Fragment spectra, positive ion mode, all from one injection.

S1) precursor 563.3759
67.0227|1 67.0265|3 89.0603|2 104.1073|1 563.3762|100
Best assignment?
Ion formula C27H56NaO10+; adduct and structure open. This ion alone may not settle the call. Observed at 23.2 min.

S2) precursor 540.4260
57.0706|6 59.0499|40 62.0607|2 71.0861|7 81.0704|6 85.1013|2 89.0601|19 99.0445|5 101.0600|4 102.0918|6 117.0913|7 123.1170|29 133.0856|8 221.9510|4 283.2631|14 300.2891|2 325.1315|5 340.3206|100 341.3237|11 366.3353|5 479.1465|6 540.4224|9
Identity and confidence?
Ion formula C31H58NO6+; adduct and structure open. Observed at 23.2 min.

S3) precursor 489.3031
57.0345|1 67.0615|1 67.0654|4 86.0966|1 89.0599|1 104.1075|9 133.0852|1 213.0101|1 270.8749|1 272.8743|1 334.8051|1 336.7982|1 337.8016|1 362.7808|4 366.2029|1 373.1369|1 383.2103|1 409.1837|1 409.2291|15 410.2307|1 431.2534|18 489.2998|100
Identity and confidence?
Low-mass fragments fit 104.1075 C5H14NO+, 89.0599 C4H9O2+, 86.0966 C5H12N+. Observed at 23.2 min.

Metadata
Organism: Bathymodiolus gladius
Instrument: Q Exactive
Preparation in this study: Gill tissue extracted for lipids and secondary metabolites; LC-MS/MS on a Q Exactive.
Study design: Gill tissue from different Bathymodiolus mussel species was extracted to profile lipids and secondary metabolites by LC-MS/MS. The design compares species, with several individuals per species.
Sample: material: gill tissue
Title: Bathymodiolus comp
Tags: metabolomics
